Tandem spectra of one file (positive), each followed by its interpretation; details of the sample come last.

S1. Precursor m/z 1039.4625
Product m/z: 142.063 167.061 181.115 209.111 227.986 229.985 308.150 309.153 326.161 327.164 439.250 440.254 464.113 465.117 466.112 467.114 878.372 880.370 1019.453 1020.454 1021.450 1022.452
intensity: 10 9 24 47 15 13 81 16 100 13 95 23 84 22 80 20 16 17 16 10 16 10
Neutral losses: H2O to 1021.450, HF to 1019.453. tR 3.4 min.

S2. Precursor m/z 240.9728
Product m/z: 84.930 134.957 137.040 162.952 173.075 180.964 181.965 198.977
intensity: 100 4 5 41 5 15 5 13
Likely inorganic or metal-containing ion. tR 3.1 min.

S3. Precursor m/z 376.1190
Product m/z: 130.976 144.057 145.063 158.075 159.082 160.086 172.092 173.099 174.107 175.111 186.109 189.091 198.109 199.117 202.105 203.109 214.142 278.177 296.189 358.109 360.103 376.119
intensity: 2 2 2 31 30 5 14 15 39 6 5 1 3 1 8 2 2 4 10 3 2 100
Formula candidates: C17H23NNaO5S+ (score 0.22, explains 90%). tR 2.8 min.

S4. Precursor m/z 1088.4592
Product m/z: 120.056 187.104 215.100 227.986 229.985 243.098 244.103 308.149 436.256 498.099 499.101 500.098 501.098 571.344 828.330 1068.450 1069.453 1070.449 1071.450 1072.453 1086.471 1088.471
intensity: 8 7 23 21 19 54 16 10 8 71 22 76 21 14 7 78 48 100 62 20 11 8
Neutral losses: H2O to 1070.449, HF to 1068.450. tR 2.3 min.

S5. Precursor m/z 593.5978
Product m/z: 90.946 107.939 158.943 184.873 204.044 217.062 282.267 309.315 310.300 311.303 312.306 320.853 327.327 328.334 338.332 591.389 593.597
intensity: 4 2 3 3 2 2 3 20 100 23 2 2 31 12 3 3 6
Formula candidates: C38H77N2O2+ (score 0.53, explains 65%). The first would be C38H76N2O2 as [M+H]+. Under C38H77N2O2+: peaks explained: 327.327 C21H43O2+, 309.315 C21H41O+. tR 9.3 min.

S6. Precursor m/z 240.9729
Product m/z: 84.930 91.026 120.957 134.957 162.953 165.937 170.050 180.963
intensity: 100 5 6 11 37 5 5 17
Likely inorganic or metal-containing ion. tR 2.4 min.

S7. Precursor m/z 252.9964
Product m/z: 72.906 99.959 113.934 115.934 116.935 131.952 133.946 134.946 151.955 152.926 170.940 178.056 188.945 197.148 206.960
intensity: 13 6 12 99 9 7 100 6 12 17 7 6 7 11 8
Likely inorganic or metal-containing ion. tR 0.3 min.

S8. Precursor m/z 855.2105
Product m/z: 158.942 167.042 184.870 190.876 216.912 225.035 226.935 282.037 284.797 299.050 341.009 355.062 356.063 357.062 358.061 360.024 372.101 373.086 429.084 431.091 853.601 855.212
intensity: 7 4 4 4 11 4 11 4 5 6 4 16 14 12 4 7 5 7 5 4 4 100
Ion formula probably C42H40NaO18+. tR 9.3 min.

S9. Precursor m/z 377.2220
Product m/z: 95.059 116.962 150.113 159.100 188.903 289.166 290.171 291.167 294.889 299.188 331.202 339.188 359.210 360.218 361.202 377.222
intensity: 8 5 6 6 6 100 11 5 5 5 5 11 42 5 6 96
Formula candidates: C17H34N2O5P+ (score 0.54, explains 77%). The first would be C17H33N2O5P as [M+H]+. Under C17H34N2O5P+: fragments: 359.210 C17H32N2O4P+, 289.166 C13H26N2O3P+, 95.059 C5H7N2+. Neutral losses: H2O to 359.210. tR 0.6 min.

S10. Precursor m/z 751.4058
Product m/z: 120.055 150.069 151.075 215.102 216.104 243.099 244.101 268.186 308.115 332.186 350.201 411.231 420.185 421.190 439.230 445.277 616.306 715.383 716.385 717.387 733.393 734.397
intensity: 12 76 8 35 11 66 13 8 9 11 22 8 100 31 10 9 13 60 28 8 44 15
Formula candidates: C38H59N2O13+ (score 0.13, explains 97%). Neutral losses: H2O to 733.393, 2 H2O to 715.383. tR 1.2 min.

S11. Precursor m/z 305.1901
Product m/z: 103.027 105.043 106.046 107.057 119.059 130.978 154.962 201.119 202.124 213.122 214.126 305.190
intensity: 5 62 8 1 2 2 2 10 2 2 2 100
Formula candidates: C14H29N2O3S+ (score 0.10, explains 68%). tR 2.9 min.

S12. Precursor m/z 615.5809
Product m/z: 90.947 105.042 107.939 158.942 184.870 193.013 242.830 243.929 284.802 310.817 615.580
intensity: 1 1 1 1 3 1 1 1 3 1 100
Likely inorganic or metal-containing ion. This scan alone may not settle the call. tR 9.2 min.

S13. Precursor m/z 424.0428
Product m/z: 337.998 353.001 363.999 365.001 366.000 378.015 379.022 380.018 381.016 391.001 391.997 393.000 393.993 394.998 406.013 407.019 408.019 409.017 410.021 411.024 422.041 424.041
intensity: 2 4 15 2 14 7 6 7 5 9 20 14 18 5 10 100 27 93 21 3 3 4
Neutral losses: CH5N to 393.000. tR 0.9 min.

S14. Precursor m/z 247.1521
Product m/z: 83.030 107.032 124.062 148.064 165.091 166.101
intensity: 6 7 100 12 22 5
No annotation. tR 8.5 min.

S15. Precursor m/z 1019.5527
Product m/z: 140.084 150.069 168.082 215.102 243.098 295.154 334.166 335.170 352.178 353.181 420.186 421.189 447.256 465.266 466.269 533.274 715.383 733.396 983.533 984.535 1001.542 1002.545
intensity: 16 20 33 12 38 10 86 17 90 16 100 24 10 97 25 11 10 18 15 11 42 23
Neutral losses: H2O to 1001.542, 2 H2O to 983.533. tR 3.4 min.

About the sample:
Organism or sample type: Cyanobacteria
Acquired on: maXis
Method: C18 reversed phase, ESI, maXis Q-TOF
Study: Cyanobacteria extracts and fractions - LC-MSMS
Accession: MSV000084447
